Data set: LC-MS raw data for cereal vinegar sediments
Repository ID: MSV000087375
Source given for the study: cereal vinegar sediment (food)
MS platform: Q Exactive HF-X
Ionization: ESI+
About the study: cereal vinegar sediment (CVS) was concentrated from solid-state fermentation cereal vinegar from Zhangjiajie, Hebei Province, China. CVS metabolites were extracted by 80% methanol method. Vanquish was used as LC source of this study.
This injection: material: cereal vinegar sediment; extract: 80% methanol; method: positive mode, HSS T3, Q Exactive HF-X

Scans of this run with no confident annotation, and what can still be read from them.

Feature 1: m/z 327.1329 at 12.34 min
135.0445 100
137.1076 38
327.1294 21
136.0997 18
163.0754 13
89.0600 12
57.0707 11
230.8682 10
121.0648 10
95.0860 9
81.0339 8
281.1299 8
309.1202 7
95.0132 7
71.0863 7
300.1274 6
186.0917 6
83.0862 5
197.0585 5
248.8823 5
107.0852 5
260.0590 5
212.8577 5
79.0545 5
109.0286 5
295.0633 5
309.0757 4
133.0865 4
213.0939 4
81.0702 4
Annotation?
Ion formula probably C16H20N2NaO4+. Another ion of the same compound would help confirm this.
Peak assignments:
  327.1294: C16H20N2NaO4+ precursor
  197.0585: C11H10NaO2+
  186.0917: C12H12NO+
  163.0754: C10H11O2+
  137.1076: C8H13N2+
  136.0997: C8H12N2+•
  135.0445: C8H7O2+
  121.0648: C8H9O+
  109.0286: C6H5O2+
  107.0852: C8H11+
  95.0860: C7H11+
  95.0132: C5H3O2+
  83.0862: C6H11+
  81.0339: C5H5O+
  79.0545: C6H7+
  71.0863: C5H11+
  57.0707: C4H9+

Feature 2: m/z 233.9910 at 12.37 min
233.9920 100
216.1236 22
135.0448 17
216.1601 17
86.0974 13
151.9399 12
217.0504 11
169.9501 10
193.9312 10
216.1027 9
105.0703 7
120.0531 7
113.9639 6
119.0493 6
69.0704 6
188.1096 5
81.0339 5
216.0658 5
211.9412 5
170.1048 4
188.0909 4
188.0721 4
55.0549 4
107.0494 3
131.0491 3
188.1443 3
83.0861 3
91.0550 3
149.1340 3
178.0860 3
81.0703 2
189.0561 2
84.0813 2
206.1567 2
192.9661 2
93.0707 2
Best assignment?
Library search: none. Formula: undetermined.

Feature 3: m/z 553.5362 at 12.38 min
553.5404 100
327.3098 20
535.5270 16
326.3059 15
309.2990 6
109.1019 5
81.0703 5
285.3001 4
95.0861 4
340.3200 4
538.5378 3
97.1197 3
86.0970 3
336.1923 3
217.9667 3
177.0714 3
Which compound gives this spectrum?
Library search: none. Formula: undetermined. Losses from the precursor: H2O to 535.5270. Fragments with one fitting formula: 109.1019 C8H13+, 95.0861 C7H11+, 86.0970 C5H12N+, 81.0703 C6H9+. Commonly read as 86.0970 (leucine or isoleucine immonium), though other structures fit.

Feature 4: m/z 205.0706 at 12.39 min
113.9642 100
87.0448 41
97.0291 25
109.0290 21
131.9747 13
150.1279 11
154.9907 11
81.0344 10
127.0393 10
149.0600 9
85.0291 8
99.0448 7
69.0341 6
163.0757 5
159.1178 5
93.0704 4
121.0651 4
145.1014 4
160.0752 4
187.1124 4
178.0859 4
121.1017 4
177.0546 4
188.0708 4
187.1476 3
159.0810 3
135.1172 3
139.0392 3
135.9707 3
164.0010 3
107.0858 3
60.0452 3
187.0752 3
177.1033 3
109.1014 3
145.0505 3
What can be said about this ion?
Ion C8H13O6+, likely [M+H]+ of C8H12O6; structure open.

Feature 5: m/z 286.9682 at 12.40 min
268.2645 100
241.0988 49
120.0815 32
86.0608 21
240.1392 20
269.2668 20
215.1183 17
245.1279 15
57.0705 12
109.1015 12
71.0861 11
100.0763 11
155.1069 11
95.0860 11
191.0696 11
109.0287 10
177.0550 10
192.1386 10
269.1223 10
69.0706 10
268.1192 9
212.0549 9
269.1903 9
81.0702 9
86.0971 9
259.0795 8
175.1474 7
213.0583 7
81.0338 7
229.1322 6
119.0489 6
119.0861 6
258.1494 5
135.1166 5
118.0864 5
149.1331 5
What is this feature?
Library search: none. Formula: undetermined. Fragments with one fitting formula: 86.0971 C5H12N+, 86.0608 C4H8NO+, 81.0702 C6H9+, 81.0338 C5H5O+, 71.0861 C5H11+, 69.0706 C5H9+, 57.0705 C4H9+.

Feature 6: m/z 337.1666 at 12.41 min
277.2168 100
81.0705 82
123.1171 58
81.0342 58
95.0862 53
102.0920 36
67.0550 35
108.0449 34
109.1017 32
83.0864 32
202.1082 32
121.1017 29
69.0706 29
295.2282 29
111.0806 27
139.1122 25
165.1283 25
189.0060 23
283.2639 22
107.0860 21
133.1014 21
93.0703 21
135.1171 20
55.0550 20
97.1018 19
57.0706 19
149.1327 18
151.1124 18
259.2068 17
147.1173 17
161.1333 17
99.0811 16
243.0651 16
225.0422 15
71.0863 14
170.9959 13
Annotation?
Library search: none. Formula: undetermined. Fragments with one fitting formula: 165.1283 C11H17O+, 161.1333 C12H17+, 151.1124 C10H15O+, 149.1327 C11H17+, 147.1173 C11H15+, 139.1122 C9H15O+, 135.1171 C10H15+, 133.1014 C10H13+, 123.1171 C9H15+, 121.1017 C9H13+, 109.1017 C8H13+, 108.0449 C6H6NO+, 107.0860 C8H11+, 102.0920 C5H12NO+, 99.0811 C6H11O+, 97.1018 C7H13+, 95.0862 C7H11+, 93.0703 C7H9+, 83.0864 C6H11+, 81.0705 C6H9+, 81.0342 C5H5O+, 71.0863 C5H11+, 69.0706 C5H9+, 67.0550 C5H7+, 57.0706 C4H9+, 55.0550 C4H7+.

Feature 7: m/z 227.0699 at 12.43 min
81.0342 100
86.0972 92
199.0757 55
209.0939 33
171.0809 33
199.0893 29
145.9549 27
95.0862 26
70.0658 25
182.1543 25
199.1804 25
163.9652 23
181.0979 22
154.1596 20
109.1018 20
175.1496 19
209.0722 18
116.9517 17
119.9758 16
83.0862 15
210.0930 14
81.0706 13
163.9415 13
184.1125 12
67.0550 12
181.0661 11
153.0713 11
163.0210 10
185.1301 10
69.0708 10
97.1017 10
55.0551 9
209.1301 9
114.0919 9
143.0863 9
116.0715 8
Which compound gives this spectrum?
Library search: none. Formula: undetermined. Losses from the precursor: CO to 199.0757, CH2O2 to 181.0661, C2H2O3 to 153.0713. Fragments with one fitting formula: 143.0863 C11H11+, 116.0715 C5H10NO2+, 86.0972 C5H12N+, 83.0862 C6H11+, 81.0706 C6H9+, 81.0342 C5H5O+, 70.0658 C4H8N+, 69.0708 C5H9+, 67.0550 C5H7+. Commonly read as 86.0972 (leucine or isoleucine immonium), 70.0658 (proline immonium), though other structures fit.

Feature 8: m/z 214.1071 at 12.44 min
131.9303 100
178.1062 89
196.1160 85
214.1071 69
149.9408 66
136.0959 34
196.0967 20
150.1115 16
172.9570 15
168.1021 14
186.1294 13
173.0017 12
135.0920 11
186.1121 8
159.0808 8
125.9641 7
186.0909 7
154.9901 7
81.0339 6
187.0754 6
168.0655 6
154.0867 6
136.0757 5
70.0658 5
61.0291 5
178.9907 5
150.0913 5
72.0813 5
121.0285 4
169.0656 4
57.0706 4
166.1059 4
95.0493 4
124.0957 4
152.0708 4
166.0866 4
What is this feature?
Ion formula probably C10H16NO4+. Another ion of the same compound would help confirm this.

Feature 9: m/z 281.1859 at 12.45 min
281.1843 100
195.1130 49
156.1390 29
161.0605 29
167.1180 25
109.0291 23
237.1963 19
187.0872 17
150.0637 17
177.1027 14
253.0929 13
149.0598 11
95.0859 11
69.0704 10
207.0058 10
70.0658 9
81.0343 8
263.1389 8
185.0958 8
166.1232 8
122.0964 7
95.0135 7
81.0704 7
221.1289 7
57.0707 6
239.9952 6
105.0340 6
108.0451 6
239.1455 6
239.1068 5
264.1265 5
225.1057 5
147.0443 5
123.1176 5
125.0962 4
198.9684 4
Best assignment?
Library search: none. Formula candidates: C15H25N2O3+ (score 0.38, explains 61%). Losses from the precursor: CO2 to 237.1963. Fragments with one fitting formula: 166.1232 C10H16NO+, 156.1390 C9H18NO+, 123.1176 C9H15+, 122.0964 C8H12N+, 109.0291 C6H5O2+, 108.0451 C6H6NO+, 95.0859 C7H11+, 95.0135 C5H3O2+, 81.0704 C6H9+, 81.0343 C5H5O+, 70.0658 C4H8N+, 69.0704 C5H9+, 57.0707 C4H9+. Commonly read as 70.0658 (proline immonium), though other structures fit.

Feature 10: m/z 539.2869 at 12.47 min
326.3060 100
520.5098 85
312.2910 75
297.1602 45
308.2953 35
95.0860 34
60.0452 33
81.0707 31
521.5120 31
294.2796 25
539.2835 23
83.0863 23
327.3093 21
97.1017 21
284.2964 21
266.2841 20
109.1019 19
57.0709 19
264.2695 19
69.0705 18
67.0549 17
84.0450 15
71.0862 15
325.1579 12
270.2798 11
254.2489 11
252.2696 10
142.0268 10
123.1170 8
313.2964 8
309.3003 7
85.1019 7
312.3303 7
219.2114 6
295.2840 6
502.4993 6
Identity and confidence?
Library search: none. Formula: undetermined. Fragments with one fitting formula: 123.1170 C9H15+, 109.1019 C8H13+, 97.1017 C7H13+, 95.0860 C7H11+, 85.1019 C6H13+, 84.0450 C4H6NO+, 83.0863 C6H11+, 81.0707 C6H9+, 71.0862 C5H11+, 69.0705 C5H9+, 67.0549 C5H7+, 60.0452 C2H6NO+. Commonly read as 84.0450 (glutamate or glutamine fragment), though other structures fit.

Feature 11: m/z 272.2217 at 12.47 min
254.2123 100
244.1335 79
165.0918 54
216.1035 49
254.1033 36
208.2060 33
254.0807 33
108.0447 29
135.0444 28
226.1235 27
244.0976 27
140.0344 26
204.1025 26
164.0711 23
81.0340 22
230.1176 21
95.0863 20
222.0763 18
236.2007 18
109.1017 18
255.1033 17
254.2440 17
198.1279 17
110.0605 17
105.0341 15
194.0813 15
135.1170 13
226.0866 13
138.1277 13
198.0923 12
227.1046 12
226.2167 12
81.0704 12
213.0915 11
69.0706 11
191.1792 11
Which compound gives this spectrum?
Ion C15H30NO3+, likely [M+H]+ of C15H29NO3; structure open.

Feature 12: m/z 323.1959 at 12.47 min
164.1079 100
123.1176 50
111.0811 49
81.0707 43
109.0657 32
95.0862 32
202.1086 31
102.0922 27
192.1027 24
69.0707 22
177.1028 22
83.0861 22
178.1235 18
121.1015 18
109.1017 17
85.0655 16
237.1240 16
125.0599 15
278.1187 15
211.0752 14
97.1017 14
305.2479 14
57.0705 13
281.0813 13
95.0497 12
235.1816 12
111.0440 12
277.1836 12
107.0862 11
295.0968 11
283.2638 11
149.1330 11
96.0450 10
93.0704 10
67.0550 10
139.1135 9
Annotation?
Ion formula probably C17H27N2O4+.
Peak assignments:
  237.1240: C12H17N2O3+
  235.1816: C14H23N2O+
  202.1086: C9H16NO4+
  192.1027: C11H14NO2+
  178.1235: C11H16NO+
  177.1028: C10H13N2O+
  164.1079: C10H14NO+
  149.1330: C11H17+
  125.0599: C7H9O2+
  123.1176: C9H15+
  121.1015: C9H13+
  111.0811: C7H11O+
  111.0440: C6H7O2+
  109.1017: C8H13+
  109.0657: C7H9O+
  107.0862: C8H11+
  102.0922: C5H12NO+
  97.1017: C7H13+
  96.0450: C5H6NO+
  95.0862: C7H11+
  95.0497: C6H7O+
  93.0704: C7H9+
  85.0655: C5H9O+
  83.0861: C6H11+
  81.0707: C6H9+
  69.0707: C5H9+
  67.0550: C5H7+
  57.0705: C4H9+

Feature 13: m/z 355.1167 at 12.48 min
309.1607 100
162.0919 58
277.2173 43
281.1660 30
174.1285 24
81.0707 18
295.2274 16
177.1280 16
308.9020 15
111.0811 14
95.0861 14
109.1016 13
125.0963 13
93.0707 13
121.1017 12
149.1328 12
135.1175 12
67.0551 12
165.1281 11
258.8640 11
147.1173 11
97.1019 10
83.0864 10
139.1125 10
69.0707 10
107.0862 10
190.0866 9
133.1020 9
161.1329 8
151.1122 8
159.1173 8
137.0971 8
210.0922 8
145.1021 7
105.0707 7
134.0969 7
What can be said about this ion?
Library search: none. Formula: undetermined. Fragments with one fitting formula: 174.1285 C12H16N+, 165.1281 C11H17O+, 161.1329 C12H17+, 159.1173 C12H15+, 151.1122 C10H15O+, 149.1328 C11H17+, 147.1173 C11H15+, 145.1021 C11H13+, 139.1125 C9H15O+, 137.0971 C9H13O+, 135.1175 C10H15+, 134.0969 C9H12N+, 133.1020 C10H13+, 121.1017 C9H13+, 111.0811 C7H11O+, 109.1016 C8H13+, 107.0862 C8H11+, 105.0707 C8H9+, 97.1019 C7H13+, 95.0861 C7H11+, 93.0707 C7H9+, 83.0864 C6H11+, 81.0707 C6H9+, 69.0707 C5H9+, 67.0551 C5H7+.

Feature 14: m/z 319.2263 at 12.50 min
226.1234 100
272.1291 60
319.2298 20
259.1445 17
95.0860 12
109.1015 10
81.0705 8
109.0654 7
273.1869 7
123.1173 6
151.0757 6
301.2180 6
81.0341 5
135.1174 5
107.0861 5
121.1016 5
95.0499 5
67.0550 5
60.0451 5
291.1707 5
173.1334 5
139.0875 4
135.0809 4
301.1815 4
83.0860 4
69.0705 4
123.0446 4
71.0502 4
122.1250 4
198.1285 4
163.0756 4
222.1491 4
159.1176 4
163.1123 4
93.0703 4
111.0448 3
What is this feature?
Ion formula probably C20H31O3+. Some main peaks are unassigned, so the spectrum may be mixed.

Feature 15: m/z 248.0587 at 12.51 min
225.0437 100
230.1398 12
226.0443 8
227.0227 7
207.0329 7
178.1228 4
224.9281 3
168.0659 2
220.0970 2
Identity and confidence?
Reads as siloxane background ion.
